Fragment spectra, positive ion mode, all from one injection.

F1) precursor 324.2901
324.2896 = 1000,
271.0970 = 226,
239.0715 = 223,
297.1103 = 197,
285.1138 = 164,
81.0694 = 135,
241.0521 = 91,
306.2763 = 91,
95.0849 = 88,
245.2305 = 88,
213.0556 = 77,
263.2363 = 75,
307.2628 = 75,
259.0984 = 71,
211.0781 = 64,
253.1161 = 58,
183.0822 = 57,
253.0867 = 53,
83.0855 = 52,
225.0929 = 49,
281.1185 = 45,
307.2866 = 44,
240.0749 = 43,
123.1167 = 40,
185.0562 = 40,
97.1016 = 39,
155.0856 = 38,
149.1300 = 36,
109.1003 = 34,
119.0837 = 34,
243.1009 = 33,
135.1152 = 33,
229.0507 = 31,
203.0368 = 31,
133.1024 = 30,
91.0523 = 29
The ion is C20H38NO2+. This scan alone may not settle the call. RT 490 s.

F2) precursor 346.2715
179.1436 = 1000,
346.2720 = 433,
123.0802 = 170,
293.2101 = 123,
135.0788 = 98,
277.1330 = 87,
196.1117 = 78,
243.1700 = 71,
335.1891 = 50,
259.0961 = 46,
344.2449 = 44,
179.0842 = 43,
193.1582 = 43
Ion formula probably C20H37NNaO2+. This ion alone may not settle the call. RT 490 s.
Peak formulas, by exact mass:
123.0802 C8H11O+
135.0788 C7H12NaO+
179.1436 C12H19O+
193.1582 C13H21O+
346.2720 precursor

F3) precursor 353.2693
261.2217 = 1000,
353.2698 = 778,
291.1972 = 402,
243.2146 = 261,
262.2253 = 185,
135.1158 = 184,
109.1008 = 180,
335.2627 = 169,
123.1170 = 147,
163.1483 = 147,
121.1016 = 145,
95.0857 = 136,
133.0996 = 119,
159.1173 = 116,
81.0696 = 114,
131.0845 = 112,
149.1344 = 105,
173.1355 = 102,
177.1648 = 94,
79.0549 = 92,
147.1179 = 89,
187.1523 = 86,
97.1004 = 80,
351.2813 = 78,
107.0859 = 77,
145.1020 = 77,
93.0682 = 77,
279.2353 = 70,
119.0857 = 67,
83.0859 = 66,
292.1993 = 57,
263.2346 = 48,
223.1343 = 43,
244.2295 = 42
C21H37O4+; most likely C21H36O4 as [M+H]+. No structure assigned. This scan alone may not settle the call. RT 491 s.
Peak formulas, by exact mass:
79.0549 C6H7+
81.0696 C6H9+
83.0859 C6H11+
95.0857 C7H11+
97.1004 C7H13+
107.0859 C8H11+
109.1008 C8H13+
119.0857 C9H11+
121.1016 C9H13+
123.1170 C9H15+
131.0845 C10H11+
135.1158 C10H15+
145.1020 C11H13+
159.1173 C12H15+
163.1483 C12H19+
261.2217 C18H29O+
353.2698 precursor

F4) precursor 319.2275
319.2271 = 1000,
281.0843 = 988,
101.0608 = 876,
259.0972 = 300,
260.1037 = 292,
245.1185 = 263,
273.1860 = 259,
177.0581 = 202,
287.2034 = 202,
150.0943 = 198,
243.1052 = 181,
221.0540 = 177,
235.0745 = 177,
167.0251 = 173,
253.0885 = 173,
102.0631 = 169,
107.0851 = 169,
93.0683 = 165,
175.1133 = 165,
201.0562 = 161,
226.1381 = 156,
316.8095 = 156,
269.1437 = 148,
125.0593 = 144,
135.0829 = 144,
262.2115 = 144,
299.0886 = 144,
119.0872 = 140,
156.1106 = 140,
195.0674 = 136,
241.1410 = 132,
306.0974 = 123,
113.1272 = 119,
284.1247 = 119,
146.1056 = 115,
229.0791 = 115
The ion is C20H31O3+. This scan alone may not settle the call. Some main peaks are unassigned, so the spectrum may be mixed. RT 491 s.

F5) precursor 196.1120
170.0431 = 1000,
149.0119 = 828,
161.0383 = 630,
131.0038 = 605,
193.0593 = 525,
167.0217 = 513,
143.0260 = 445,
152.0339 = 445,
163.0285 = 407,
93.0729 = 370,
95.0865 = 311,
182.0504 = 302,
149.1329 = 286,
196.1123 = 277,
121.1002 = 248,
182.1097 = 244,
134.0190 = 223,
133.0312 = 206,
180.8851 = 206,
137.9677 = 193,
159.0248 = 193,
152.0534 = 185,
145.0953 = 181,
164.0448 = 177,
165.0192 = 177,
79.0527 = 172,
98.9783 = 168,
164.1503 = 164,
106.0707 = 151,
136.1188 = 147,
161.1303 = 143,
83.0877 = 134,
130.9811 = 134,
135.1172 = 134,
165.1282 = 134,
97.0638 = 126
No formula scored well. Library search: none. RT 492 s.

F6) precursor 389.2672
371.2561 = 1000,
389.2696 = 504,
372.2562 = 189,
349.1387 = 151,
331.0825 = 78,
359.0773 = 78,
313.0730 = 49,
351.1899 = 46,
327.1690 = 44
Mass differences fit H2O to 371.2561. Ranked ion formulas (unconfirmed): C22H38NaO4+ 0.69. Top candidate: [M+Na]+ of C22H38O4. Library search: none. RT 492 s.

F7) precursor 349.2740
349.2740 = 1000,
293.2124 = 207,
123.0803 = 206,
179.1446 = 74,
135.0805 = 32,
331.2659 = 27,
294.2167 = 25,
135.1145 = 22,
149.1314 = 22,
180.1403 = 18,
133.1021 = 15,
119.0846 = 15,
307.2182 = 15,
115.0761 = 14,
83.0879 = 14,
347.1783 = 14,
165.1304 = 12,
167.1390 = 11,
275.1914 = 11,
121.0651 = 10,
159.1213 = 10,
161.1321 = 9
The ion is C22H37O3+. This scan alone may not settle the call. RT 493 s.

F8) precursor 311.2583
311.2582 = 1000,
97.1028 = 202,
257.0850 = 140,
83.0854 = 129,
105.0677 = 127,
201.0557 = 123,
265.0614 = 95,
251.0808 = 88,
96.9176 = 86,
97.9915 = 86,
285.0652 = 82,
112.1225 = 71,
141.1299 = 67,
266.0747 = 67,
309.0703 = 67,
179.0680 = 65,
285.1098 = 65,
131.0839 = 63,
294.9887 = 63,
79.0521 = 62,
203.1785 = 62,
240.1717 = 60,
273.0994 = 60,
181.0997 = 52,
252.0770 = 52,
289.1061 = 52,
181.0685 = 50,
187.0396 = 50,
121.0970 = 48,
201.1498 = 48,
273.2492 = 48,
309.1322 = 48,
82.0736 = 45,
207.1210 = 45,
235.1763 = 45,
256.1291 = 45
Ion formula probably C19H35O3+. RT 493 s.

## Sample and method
Organism: Citrus sinensis
Instrument: maXis 4G
Preparation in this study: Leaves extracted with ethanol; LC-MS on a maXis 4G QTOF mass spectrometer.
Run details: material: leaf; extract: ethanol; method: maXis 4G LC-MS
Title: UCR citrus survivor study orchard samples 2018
